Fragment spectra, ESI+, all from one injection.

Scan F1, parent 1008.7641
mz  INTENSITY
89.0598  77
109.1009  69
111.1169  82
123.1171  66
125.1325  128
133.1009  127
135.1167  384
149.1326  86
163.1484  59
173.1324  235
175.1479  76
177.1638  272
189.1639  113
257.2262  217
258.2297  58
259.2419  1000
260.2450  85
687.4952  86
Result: Fragments with one fitting formula: 173.1324 C13H17+, 149.1326 C11H17+, 135.1167 C10H15+, 133.1009 C10H13+, 125.1325 C9H17+. Observed at 771 s.

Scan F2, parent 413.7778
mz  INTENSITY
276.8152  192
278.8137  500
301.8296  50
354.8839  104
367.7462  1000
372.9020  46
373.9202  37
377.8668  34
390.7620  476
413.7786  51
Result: Reads as inorganic or metal-containing ion. Observed at 789 s.

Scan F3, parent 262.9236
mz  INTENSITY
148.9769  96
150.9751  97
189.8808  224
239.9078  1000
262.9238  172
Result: Reads as inorganic or metal-containing ion. Observed at 790 s.

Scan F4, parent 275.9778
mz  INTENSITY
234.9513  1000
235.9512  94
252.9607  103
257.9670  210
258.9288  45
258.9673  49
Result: Reads as inorganic or metal-containing ion. Observed at 804 s.

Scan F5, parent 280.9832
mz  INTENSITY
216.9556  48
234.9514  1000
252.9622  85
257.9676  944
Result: Reads as inorganic or metal-containing ion. Observed at 808 s.

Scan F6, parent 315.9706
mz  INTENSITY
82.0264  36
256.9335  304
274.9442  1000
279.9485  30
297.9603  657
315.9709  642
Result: Reads as inorganic or metal-containing ion. Observed at 837 s.

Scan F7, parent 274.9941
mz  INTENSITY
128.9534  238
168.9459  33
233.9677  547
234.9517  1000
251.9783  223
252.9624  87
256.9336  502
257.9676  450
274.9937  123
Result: Reads as inorganic or metal-containing ion. Observed at 842 s.

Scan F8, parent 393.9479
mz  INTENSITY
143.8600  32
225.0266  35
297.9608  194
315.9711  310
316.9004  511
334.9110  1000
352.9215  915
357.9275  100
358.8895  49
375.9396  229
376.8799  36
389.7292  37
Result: Reads as inorganic or metal-containing ion. Observed at 845 s.

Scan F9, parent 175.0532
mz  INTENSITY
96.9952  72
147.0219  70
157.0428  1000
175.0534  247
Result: Neutral losses: H2O to 157.0428. Fragments: 157.0428 C6H9N2OS+, 147.0219 C4H7N2O2S+. Ion C6H11N2O2S+, likely [M+H]+ of C6H10N2O2S; structure open. Observed at 850 s.

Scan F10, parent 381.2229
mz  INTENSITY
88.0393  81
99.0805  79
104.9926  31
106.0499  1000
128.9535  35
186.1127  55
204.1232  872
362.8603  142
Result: Fragments with one fitting formula: 106.0499 C3H8NO3+, 99.0805 C6H11O+, 88.0393 C3H6NO2+. Ranked ion formulas (unconfirmed): C16H33N2O8+ (70% of fragment height). Observed at 861 s.

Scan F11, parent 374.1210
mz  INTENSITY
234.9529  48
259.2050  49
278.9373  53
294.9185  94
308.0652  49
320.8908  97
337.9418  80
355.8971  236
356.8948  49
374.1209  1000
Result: Ion formula C14H25KNO8+; adduct and structure open. Another ion of the same compound would help confirm this. Observed at 862 s.

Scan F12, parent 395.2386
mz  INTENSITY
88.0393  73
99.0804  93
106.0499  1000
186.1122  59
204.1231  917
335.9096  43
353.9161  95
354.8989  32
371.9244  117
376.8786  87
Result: Fragments with one fitting formula: 106.0499 C3H8NO3+, 99.0804 C6H11O+, 88.0393 C3H6NO2+. Ranked ion formulas (unconfirmed): C17H35N2O8+ (54% of fragment height). Observed at 884 s.

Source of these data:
Source given for the study: environmental samples
Mass spectrometer: Q Exactive
Study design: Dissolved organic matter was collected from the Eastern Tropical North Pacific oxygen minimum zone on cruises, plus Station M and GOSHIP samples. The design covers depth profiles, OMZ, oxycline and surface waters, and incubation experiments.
Sample: material: dissolved organic matter from seawater (PPL extract); method: C18 reverse phase, Q Exactive, positive ESI; extract: solid phase extraction (PPL), methanol
Project: Lab ETNP 2017 and 2018
MassIVE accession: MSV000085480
